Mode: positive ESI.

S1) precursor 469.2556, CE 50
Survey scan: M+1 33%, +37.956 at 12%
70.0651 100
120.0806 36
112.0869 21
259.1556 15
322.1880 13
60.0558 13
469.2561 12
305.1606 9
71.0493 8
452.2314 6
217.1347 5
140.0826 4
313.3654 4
[M+H]+ of C24H32N6O4; probably Arg-Phe-Phe, NC(N)=NCCCC(N)C(=O)NC(Cc1ccccc1)C(=O)NC(Cc1ccccc1)C(=O)O or a near isomer. Likely class: Polypeptides. (p = 0.70). tR 452 s.
Peak formulas, by exact mass: 469.2561 C24H33N6O4+ (precursor); 322.1880 C15H24N5O3+ loss of C9H9NO; 305.1606 C15H21N4O3+ loss of C9H12N2O; 259.1556 C14H19N4O+; 140.0826 C6H10N3O+; 120.0806 C8H10N+; 112.0869 C5H10N3+; 71.0493 C4H7O+; 70.0651 C4H8N+
Ranked candidates for C24H32N6O4 [M+H]+: Arg-Phe-Phe, NC(N)=NCCCC(N)C(=O)NC(Cc1ccccc1)C(=O)NC(Cc1ccccc1)C(=O)O 0.70; other 0.30

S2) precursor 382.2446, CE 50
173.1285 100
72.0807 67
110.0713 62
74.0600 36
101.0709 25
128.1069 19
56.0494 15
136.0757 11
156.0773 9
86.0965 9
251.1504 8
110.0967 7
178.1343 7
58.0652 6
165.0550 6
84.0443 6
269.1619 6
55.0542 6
[M+H]+ of C18H31N5O4; a weak lead is CCC(C)C(N)C(=O)NC(Cc1cnc[nH]1)C(=O)NC(CC(C)C)C(=O)O or something close to it. Likely class: Polypeptides. (p = 0.51) The spectrum may be mixed. tR 448 s.
Peak formulas, by exact mass: 251.1504 C12H19N4O2+ loss of C6H13NO2; 178.1343 C10H16N3+; 173.1285 C8H17N2O2+; 165.0550 C9H9O3+; 156.0773 C6H10N3O2+; 136.0757 C8H10NO+; 128.1069 C7H14NO+; 110.0967 C7H12N+; 110.0713 C5H8N3+; 101.0709 C4H9N2O+; 86.0965 C5H12N+; 84.0443 C4H6NO+; 74.0600 C3H8NO+; 72.0807 C4H10N+; 58.0652 C3H8N+; 56.0494 C3H6N+; 55.0542 C4H7+

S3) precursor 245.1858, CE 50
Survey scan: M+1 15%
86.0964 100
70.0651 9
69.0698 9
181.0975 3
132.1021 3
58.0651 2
[M+H]+ of C12H24N2O3; a weak lead is H-Leu-Ile-OH, CCC(C)C(NC(=O)C(N)CC(C)C)C(=O)O or something close to it. Likely class: Carboxylic acids and derivatives. (p = 0.57). tR 448 s.
Peak formulas, by exact mass: 86.0964 C5H12N+ loss of C7H13NO3; 70.0651 C4H8N+ loss of C8H17NO3; 69.0698 C5H9+ loss of C7H16N2O3

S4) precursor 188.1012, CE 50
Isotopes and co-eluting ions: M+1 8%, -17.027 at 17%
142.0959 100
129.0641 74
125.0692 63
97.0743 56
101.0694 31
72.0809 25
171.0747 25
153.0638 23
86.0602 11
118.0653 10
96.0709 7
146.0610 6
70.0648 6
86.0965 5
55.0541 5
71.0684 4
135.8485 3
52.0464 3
Losses from the precursor: NH3 to 171.0747, H2O + NH3 to 153.0638, CH2O2 to 142.0959. Small ions: 86.0965 C5H12N+, 86.0602 C4H8NO+, 72.0809 C4H10N+, 70.0648 C4H8N+. No formula scored well. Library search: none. tR 446 s.

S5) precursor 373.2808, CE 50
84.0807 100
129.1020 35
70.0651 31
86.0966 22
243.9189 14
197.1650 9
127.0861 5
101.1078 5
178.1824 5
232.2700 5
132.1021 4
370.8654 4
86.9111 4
[M+H]+ of C18H36N4O4; a weak lead is Leu-Lys-Leu, CC(C)CC(N)C(=O)NC(CCCCN)C(=O)NC(CC(C)C)C(=O)O or something close to it. Likely class: Polypeptides. (p = 0.52) The spectrum may be mixed. tR 452 s.
Peak formulas, by exact mass: 197.1650 C11H21N2O+ loss of C7H16N2O3; 132.1021 C6H14NO2+; 129.1020 C6H13N2O+; 127.0861 C6H11N2O+; 101.1078 C5H13N2+; 86.0966 C5H12N+; 84.0807 C5H10N+; 70.0651 C4H8N+

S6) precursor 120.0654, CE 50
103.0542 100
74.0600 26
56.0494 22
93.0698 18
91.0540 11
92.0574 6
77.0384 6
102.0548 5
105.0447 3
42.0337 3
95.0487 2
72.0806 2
The ion is C4H10NO3+. The spectrum may be mixed. tR 449 s.

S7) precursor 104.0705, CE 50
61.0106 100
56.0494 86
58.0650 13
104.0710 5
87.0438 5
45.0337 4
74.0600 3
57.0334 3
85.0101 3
Likely formula C4H9NO2 ([M+H]+, ion C4H10NO2+). Some main peaks are unassigned, so the spectrum may be mixed. tR 449 s.

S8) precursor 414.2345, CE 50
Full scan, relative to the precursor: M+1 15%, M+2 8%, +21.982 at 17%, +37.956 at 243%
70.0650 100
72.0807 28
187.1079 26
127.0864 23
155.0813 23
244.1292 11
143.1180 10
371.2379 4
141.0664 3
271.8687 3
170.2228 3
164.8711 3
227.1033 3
[M+H]+ of C18H31N5O6; a weak lead is CC(N)C(=O)NC(C(=O)NCC(=O)N1CCCC1C(=O)NC(C)C(=O)O)C(C)C or something close to it. Likely class: Polypeptides. (p = 0.51). tR 448 s.
Peak formulas, by exact mass: 244.1292 C10H18N3O4+ loss of C8H14N2O2; 187.1079 C8H15N2O3+; 155.0813 C7H11N2O2+; 143.1180 C7H15N2O+; 127.0864 C6H11N2O+; 72.0807 C4H10N+; 70.0650 C4H8N+
Ranked candidates for C18H31N5O6 [M+H]+: CC(N)C(=O)NC(C(=O)NCC(=O)N1CCCC1C(=O)NC(C)C(=O)O)C(C)C 0.39; CC(NC(=O)C1CCCN1C(=O)CNC(=O)C(C)NC(=O)C(N)C(C)C)C(=O)O (in silico) 0.03; other 0.58

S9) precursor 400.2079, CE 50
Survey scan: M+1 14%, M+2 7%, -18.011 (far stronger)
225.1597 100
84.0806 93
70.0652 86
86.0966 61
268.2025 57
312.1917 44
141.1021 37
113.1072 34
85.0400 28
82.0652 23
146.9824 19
Best ion formula, uncertain: C18H30N3O7+. This ion alone may not settle the call. (p = 0.75). tR 452 s.
Peak formulas, by exact mass: 312.1917 C15H26N3O4+ loss of C3H4O3; 268.2025 C14H26N3O2+ loss of C4H4O5; 225.1597 C12H21N2O2+ loss of C6H9NO5; 141.1021 C7H13N2O+; 113.1072 C6H13N2+; 86.0966 C5H12N+; 85.0400 C3H5N2O+; 84.0806 C5H10N+; 82.0652 C5H8N+; 70.0652 C4H8N+

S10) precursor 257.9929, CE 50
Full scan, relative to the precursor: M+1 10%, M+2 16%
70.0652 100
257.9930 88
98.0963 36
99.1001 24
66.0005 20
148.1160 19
No formula scored well. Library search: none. tR 452 s.

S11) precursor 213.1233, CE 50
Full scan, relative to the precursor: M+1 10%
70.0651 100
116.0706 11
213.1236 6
[M+H]+ of C10H16N2O3; a weak lead is Pro-Pro, O=C(O)C1CCCN1C(=O)C1CCCN1 or something close to it. Likely class: Carboxylic acids and derivatives. (p = 0.60). tR 449 s.
Peak formulas, by exact mass: 213.1236 C10H17N2O3+ (precursor); 116.0706 C5H10NO2+ loss of C5H7NO; 70.0651 C4H8N+ loss of C6H9NO3
Ranked candidates for C10H16N2O3 [M+H]+: Pro-Pro, O=C(O)C1CCCN1C(=O)C1CCCN1 0.60; other 0.40

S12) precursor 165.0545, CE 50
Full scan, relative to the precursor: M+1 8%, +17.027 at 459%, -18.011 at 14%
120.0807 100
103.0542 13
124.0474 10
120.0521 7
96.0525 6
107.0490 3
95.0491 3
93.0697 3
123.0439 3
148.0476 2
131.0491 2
Small ions: 103.0542 C8H7+. No formula scored well. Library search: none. tR 448 s.

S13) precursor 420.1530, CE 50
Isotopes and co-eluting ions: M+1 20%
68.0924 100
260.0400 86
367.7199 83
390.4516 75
The ion is C18H27KN3O6+. This ion alone may not settle the call. Some main peaks are unassigned, so the spectrum may be mixed. tR 447 s.

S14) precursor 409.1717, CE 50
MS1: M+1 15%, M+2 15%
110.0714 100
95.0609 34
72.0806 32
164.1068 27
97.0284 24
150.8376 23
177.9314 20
Small ions: 164.1068 C10H14NO+, 110.0714 C5H8N3+, 97.0284 C5H5O2+, 72.0806 C4H10N+. Often a marker: 110.0714 (histidine immonium); isomers are possible. No formula scored well. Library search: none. tR 447 s.

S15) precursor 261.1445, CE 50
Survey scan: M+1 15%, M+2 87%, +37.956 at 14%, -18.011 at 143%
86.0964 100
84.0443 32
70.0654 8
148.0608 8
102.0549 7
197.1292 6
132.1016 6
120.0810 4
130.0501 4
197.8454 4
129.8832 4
[M+H]+ of C11H20N2O5; probably Leu-Glu, CC(C)CC(N)C(=O)NC(CCC(=O)O)C(=O)O or a near isomer. Likely class: Carboxylic acids and derivatives. (p = 0.87). tR 451 s.
Peak formulas, by exact mass: 197.1292 C10H17N2O2+ loss of CH2O2 + H2O; 148.0608 C5H10NO4+ loss of C6H11NO; 132.1016 C6H14NO2+ loss of C5H7NO3; 130.0501 C5H8NO3+ loss of C6H13NO2; 120.0810 C8H10N+ loss of C3H11NO5; 102.0549 C4H8NO2+ loss of C7H13NO3; 86.0964 C5H12N+ loss of C6H9NO5; 84.0443 C4H6NO+ loss of C7H15NO4; 70.0654 C4H8N+ loss of C7H13NO5
Ranked candidates for C11H20N2O5 [M+H]+: Leu-Glu, CC(C)CC(N)C(=O)NC(CCC(=O)O)C(=O)O 0.87; other 0.13

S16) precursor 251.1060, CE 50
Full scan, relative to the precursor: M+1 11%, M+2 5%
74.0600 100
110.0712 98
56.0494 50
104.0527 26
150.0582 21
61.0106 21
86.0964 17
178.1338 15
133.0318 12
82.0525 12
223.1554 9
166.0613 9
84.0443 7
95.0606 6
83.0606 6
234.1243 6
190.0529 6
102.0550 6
[M+H]+ of C9H18N2O4S; probably Thr-Met, CSCCC(NC(=O)C(N)C(C)O)C(=O)O or a near isomer. Likely class: Carboxylic acids and derivatives. (p = 0.75). tR 453 s.
Peak formulas, by exact mass: 190.0529 C7H12NO3S+ loss of C2H7NO; 150.0582 C5H12NO2S+ loss of C4H7NO2; 133.0318 C5H9O2S+ loss of C4H10N2O2; 104.0527 C4H10NS+ loss of C5H9NO4; 102.0550 C4H8NO2+ loss of C5H11NO2S; 95.0606 C5H7N2+ loss of C4H12O4S; 86.0964 C5H12N+ loss of C4H7NO4S; 84.0443 C4H6NO+ loss of C5H13NO3S; 83.0606 C4H7N2+ loss of C5H12O4S; 74.0600 C3H8NO+ loss of C6H11NO3S; 61.0106 C2H5S+ loss of C7H14N2O4; 56.0494 C3H6N+ loss of C6H13NO4S
Ranked candidates for C9H18N2O4S [M+H]+: Thr-Met, CSCCC(NC(=O)C(N)C(C)O)C(=O)O 0.75; other 0.25

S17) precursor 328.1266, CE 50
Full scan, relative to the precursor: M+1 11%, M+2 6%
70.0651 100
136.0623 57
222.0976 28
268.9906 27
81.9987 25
Likely formula C12H23N3O5 ([M+K]+, ion C12H23KN3O5+). This ion alone may not settle the call. (p = 0.83). tR 449 s.
Peak formulas, by exact mass: 136.0623 C7H8N2O+•; 70.0651 C4H8N+

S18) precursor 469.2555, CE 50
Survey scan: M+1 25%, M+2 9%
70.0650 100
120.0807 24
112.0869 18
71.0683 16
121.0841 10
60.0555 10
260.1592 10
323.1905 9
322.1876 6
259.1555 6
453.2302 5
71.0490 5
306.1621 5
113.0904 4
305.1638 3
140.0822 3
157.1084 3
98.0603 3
[M+H]+ of C24H32N6O4; probably Arg-Phe-Phe, NC(N)=NCCCC(N)C(=O)NC(Cc1ccccc1)C(=O)NC(Cc1ccccc1)C(=O)O or a near isomer. Likely class: Polypeptides. (p = 0.74). tR 447 s.
Peak formulas, by exact mass: 322.1876 C15H24N5O3+ loss of C9H9NO; 259.1555 C14H19N4O+; 120.0807 C8H10N+; 112.0869 C5H10N3+; 71.0490 C4H7O+; 70.0650 C4H8N+
Ranked candidates for C24H32N6O4 [M+H]+: Arg-Phe-Phe, NC(N)=NCCCC(N)C(=O)NC(Cc1ccccc1)C(=O)NC(Cc1ccccc1)C(=O)O 0.74; other 0.26

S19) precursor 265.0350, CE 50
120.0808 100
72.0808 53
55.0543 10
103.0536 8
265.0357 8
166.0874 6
Small ions: 55.0543 C4H7+. No formula scored well. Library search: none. tR 451 s.

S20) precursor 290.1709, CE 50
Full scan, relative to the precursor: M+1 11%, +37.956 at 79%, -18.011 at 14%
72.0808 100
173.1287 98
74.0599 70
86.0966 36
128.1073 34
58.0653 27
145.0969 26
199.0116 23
[M+H]+ of C12H23N3O5; a weak lead is Thr-Val-Ala, CC(NC(=O)C(NC(=O)C(N)C(C)O)C(C)C)C(=O)O or something close to it. (p = 0.58). tR 453 s.
Peak formulas, by exact mass: 173.1287 C8H17N2O2+ loss of C4H7NO3; 145.0969 C6H13N2O2+ loss of C6H11NO3; 128.1073 C7H14NO+ loss of C5H10N2O4; 86.0966 C5H12N+; 74.0599 C3H8NO+; 72.0808 C4H10N+; 58.0653 C3H8N+
Ranked candidates for C12H23N3O5 [M+H]+: Thr-Val-Ala, CC(NC(=O)C(NC(=O)C(N)C(C)O)C(C)C)C(=O)O 0.58; other 0.42

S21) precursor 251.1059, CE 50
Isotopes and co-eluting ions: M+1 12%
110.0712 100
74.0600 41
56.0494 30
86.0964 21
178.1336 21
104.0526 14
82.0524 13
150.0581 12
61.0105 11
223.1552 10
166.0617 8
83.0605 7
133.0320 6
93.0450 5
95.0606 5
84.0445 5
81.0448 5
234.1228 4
[M+H]+ of C9H18N2O4S; probably Thr-Met, CSCCC(NC(=O)C(N)C(C)O)C(=O)O or a near isomer. Likely class: Carboxylic acids and derivatives. (p = 0.73). tR 447 s.
Peak formulas, by exact mass: 150.0581 C5H12NO2S+ loss of C4H7NO2; 133.0320 C5H9O2S+ loss of C4H10N2O2; 104.0526 C4H10NS+ loss of C5H9NO4; 95.0606 C5H7N2+ loss of C4H12O4S; 93.0450 C5H5N2+ loss of C4H14O4S; 86.0964 C5H12N+ loss of C4H7NO4S; 84.0445 C4H6NO+ loss of C5H13NO3S; 83.0605 C4H7N2+ loss of C5H12O4S; 81.0448 C4H5N2+ loss of C5H14O4S; 74.0600 C3H8NO+ loss of C6H11NO3S; 61.0105 C2H5S+ loss of C7H14N2O4; 56.0494 C3H6N+ loss of C6H13NO4S
Ranked candidates for C9H18N2O4S [M+H]+: Thr-Met, CSCCC(NC(=O)C(N)C(C)O)C(=O)O 0.73; other 0.27

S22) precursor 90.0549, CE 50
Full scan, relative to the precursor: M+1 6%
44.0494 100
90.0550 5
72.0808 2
Tentatively Alanine, CC(N)C(=O)O (C3H7NO2, [M+H]+). Likely class: Carboxylic acids and derivatives. (p = 0.51). tR 452 s.
Peak formulas, by exact mass: 90.0550 C3H8NO2+ (precursor); 44.0494 C2H6N+ loss of CH2O2
Ranked candidates for C3H7NO2 [M+H]+: Alanine, CC(N)C(=O)O 0.51; Sarcosine, CNCC(=O)O 0.13; other 0.36

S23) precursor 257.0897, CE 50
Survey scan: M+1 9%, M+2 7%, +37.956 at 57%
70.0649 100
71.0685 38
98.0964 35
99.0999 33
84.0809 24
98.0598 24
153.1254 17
Likely formula C9H18N2O4 ([M+K]+, ion C9H18KN2O4+). Likely class: Carboxylic acids and derivatives. This ion alone may not settle the call. (p = 0.87). tR 450 s.
Peak formulas, by exact mass: 98.0964 C6H12N+ loss of C3H6KNO4; 98.0598 C5H8NO+ loss of C4H10KNO3; 84.0809 C5H10N+ loss of C4H8KNO4; 70.0649 C4H8N+ loss of C5H10KNO4

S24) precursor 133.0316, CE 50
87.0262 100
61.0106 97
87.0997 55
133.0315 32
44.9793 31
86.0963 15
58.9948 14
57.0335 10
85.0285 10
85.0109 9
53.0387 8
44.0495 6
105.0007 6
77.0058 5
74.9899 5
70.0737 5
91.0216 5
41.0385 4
Losses from the precursor: CH2O2 to 87.0262. Small ions: 85.0285 C4H5O2+, 57.0335 C3H5O+, 53.0387 C4H5+. No formula scored well. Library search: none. The spectrum may be mixed. tR 449 s.

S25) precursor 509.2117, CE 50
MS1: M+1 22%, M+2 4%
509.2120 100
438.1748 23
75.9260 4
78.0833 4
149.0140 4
Best ion formula, uncertain: C23H30N6NaO6+. This scan alone may not settle the call. (p = 0.71). tR 447 s.
Peak formulas, by exact mass: 509.2120 C23H30N6NaO6+ (precursor); 438.1748 C20H25N5NaO5+ loss of C3H5NO

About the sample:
Source: Escherichia coli
MS platform: Thermo Orbitrap Exploris 240
Material: culture supernatant
Time: 2 h
Dose: 4x MIC
Strain: clinical isolate
Data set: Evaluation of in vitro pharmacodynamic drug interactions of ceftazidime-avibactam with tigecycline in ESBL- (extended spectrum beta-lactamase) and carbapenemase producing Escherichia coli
